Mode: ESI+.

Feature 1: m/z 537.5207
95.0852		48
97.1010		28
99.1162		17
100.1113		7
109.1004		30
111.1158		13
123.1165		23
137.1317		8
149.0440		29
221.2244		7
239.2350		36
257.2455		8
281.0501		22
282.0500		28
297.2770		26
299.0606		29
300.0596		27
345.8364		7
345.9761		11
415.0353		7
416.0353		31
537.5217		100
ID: Small ions: 137.1317 C10H17+, 123.1165 C9H15+, 111.1158 C8H15+, 109.1004 C8H13+, 100.1113 C6H14N+, 99.1162 C7H15+, 97.1010 C7H13+, 95.0852 C7H11+. Retention 4318 s.

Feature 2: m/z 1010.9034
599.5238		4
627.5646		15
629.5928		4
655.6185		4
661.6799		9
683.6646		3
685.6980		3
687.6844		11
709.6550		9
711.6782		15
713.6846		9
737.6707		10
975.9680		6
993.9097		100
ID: Tentative composition C65H120NO6+. Retention 4345 s.

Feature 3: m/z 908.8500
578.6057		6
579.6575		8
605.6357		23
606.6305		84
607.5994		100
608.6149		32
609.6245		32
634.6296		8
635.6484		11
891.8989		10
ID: Tentative composition C57H112NO6+. Retention 4343 s.

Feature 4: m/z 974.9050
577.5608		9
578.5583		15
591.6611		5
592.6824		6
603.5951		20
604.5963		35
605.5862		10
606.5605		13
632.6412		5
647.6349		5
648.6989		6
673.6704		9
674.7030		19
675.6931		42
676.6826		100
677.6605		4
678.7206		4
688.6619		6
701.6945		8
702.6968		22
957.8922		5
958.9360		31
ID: Tentative composition C62H120NO6+. Retention 4384 s.

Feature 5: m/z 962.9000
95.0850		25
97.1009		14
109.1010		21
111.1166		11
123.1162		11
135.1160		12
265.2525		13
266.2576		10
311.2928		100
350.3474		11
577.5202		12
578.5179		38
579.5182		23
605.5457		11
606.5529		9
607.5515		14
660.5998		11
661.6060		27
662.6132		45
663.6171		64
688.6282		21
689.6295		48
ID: Tentative composition C61H118NO6+. The selected precursor is its M+2 isotope peak. (p = 0.77). Retention 4364 s.

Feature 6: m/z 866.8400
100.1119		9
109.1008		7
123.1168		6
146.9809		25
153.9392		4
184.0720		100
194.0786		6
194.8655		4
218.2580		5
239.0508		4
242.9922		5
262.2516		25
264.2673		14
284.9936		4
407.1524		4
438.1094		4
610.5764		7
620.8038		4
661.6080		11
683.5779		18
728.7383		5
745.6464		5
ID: Small ions: 123.1168 C9H15+, 109.1008 C8H13+, 100.1119 C6H14N+. Retention 4362 s.

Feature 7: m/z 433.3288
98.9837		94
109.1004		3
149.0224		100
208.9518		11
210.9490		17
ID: Tentative composition C27H45O4+. Some main peaks are unassigned, so the spectrum may be mixed. Retention 4374 s.

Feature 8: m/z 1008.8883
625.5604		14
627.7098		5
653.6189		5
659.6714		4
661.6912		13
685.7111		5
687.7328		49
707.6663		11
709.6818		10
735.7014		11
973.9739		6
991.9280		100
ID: Composition C65H118NO6+; not identified further. Retention 4323 s.

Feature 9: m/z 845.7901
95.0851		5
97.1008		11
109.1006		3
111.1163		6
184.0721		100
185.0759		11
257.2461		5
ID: Small ions: 111.1163 C8H15+, 97.1008 C7H13+, 95.0851 C7H11+. Retention 4320 s.

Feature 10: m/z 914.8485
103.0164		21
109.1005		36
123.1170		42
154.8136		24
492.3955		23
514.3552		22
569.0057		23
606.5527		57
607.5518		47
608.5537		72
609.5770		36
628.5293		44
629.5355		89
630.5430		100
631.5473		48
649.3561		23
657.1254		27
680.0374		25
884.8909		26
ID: Tentative composition C59H112NO5+. This scan alone may not settle the call. (p = 0.70). Retention 4335 s.
Peak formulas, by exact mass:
  630.5430: C40H72NO4+
  629.5355: C40H71NO4+•
  609.5770: C39H77O4+
  492.3955: C34H52O2+•
  123.1170: C9H15+
  109.1005: C8H13+

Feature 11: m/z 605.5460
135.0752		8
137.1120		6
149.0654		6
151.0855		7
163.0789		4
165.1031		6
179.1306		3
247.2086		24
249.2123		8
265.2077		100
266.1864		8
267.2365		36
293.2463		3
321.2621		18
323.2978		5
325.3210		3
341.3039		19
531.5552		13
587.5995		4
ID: Composition C39H73O4+; not identified further. This scan alone may not settle the call. Some main peaks are unassigned, so the spectrum may be mixed. Retention 4329 s.

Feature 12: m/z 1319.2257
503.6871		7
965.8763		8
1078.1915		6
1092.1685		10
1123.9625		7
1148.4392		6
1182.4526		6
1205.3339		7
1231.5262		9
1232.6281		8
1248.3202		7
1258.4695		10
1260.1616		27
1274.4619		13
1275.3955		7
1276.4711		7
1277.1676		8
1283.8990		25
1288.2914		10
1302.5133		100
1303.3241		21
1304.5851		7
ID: Tentative composition C90H160NO4+. Another ion of the same compound would help confirm this. Some main peaks are unassigned, so the spectrum may be mixed. Retention 4366 s.

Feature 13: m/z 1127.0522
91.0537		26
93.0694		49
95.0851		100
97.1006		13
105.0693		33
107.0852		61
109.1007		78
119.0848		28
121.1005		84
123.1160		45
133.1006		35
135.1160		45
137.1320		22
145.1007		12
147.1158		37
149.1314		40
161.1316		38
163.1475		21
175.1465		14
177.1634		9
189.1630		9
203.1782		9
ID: Tentative composition C80H136NO+. (p = 0.62). Retention 4396 s.
Peak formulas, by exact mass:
  203.1782: C15H23+
  189.1630: C14H21+
  177.1634: C13H21+
  175.1465: C13H19+
  163.1475: C12H19+
  161.1316: C12H17+
  149.1314: C11H17+
  147.1158: C11H15+
  145.1007: C11H13+
  137.1320: C10H17+
  135.1160: C10H15+
  133.1006: C10H13+
  123.1160: C9H15+
  121.1005: C9H13+
  119.0848: C9H11+
  109.1007: C8H13+
  107.0852: C8H11+
  105.0693: C8H9+
  97.1006: C7H13+
  95.0851: C7H11+
  93.0694: C7H9+
  91.0537: C7H7+
Chance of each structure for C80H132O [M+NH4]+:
  Dolichol-16, CC(C)=CCCC(C)=CCCC(C)=CCCC(C)=CCCC(C)=CCCC(C)=CCCC(C)=CCCC(C)=CCCC(C)=CCCC(C)=CCCC(C)=CCCC(C)=CCCC(C)=CCCC(C)=CCCC(C)=CCCC(C)CCO, p=29%
  something else, p=71%

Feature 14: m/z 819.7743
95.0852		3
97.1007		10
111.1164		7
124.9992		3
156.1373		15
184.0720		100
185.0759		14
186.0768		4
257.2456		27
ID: Small ions: 111.1164 C8H15+, 97.1007 C7H13+. Retention 4323 s.

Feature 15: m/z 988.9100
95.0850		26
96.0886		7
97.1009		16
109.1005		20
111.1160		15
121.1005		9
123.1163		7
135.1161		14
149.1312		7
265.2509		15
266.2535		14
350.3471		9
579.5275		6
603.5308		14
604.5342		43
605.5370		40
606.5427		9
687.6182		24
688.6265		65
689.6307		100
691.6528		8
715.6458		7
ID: Tentative composition C63H120NO6+. The selected precursor is its M+2 isotope peak. (p = 0.72). Retention 4365 s.

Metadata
Sample origin: Mus musculus
Acquired on: LTQ Orbitrap Velos
Sample: time: 2 days; material: lung; method: lipidomics LC-MS/MS positive mode, LTQ Orbitrap Velos
Data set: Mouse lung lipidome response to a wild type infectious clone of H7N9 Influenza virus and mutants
